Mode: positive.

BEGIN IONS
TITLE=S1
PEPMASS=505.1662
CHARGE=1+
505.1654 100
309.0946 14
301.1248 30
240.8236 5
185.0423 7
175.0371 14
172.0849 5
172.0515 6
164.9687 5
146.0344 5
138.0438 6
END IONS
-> Likely formula C23H30O11 ([M+Na]+, ion C23H30NaO11+). A better scan would help confirm this. (p = 0.79). It comes off at 0.9 min.
Structure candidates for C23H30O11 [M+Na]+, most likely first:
COc1cc(C(CO)C(O)c2ccc(OC3OC(CO)C(O)C(O)C3O)c(OC)c2)ccc1O: 0.12
not listed: 0.88
Annotated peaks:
505.1654 = C23H30NaO11+ precursor
309.0946 = C13H18NaO7+
301.1248 = C12H22NaO7+
185.0423 = C6H10NaO5+
175.0371 = C8H8NaO3+
172.0849 = C10H13NaO+•
172.0515 = C11H8O2+•
146.0344 = C7H7NaO2+•

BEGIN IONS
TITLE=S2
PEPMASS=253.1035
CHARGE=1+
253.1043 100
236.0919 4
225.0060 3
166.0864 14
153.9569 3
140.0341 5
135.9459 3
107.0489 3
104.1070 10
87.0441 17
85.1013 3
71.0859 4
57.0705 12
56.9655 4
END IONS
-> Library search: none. Formula: undetermined. By mass alone: 87.0441 C4H7O2+, 85.1013 C6H13+, 71.0859 C5H11+, 57.0705 C4H9+. It comes off at 0.8 min.

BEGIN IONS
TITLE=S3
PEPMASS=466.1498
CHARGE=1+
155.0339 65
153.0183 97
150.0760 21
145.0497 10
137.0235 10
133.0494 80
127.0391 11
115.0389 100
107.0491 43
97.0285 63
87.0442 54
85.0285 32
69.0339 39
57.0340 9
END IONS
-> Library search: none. Ranked ion formulas (unconfirmed): C25H24NO8+ 0.63. Under C25H24NO8+: peaks explained: 155.0339 C7H7O4+, 153.0183 C7H5O4+, 150.0760 C5H12NO4+, 145.0497 C6H9O4+, 137.0235 C7H5O3+, 133.0494 C5H9O4+, 127.0391 C6H7O3+, 115.0389 C5H7O3+, 107.0491 C7H7O+, 97.0285 C5H5O2+, 87.0442 C4H7O2+, 85.0285 C4H5O2+, 69.0339 C4H5O+, 57.0340 C3H5O+. It comes off at 1.0 min.

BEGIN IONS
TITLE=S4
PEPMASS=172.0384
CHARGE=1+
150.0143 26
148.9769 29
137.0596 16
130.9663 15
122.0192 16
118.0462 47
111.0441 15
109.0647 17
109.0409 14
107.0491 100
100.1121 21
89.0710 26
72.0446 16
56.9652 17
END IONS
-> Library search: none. Formula: undetermined. It comes off at 1.0 min.

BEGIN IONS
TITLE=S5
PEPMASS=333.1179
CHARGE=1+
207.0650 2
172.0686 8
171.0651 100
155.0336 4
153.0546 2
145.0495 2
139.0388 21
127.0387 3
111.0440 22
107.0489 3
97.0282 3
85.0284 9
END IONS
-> Likely formula C12H22O9 ([M+Na]+, ion C12H22NaO9+). (p = 0.78). It comes off at 0.9 min.
Annotated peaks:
171.0651 = C8H11O4+
155.0336 = C7H7O4+
139.0388 = C7H7O3+
111.0440 = C6H7O2+
85.0284 = C4H5O2+

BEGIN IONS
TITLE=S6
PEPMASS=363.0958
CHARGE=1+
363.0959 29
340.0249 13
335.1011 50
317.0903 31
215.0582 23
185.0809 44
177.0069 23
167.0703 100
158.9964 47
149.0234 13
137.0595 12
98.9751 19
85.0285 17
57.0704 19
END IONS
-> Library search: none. Ranked ion formulas (unconfirmed): C14H20ClN2O7+ 0.13. Neutral losses: CO to 335.1011, CH2O2 to 317.0903. By mass alone: 85.0285 C4H5O2+, 57.0704 C4H9+. It comes off at 0.9 min.

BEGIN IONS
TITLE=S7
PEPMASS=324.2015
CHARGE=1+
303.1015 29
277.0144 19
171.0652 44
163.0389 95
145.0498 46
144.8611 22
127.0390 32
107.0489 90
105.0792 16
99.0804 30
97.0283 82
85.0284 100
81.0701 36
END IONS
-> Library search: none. Formula: undetermined. By mass alone: 85.0284 C4H5O2+, 81.0701 C6H9+. It comes off at 0.9 min.

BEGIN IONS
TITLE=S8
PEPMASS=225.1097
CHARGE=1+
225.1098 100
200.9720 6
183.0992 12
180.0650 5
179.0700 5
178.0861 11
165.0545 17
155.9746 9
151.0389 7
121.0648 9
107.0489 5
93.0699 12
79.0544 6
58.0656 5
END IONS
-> Best ion formula, uncertain: C10H18NaO4+. A better scan would help confirm this. It comes off at 1.0 min.

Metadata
Source: Mus musculus
Acquired on: Q Exactive
Preparation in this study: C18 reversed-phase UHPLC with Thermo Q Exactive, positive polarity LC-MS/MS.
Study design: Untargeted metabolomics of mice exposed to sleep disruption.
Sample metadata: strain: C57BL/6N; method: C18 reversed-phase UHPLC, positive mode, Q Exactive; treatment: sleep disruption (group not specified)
Title: ONR MouseStudy
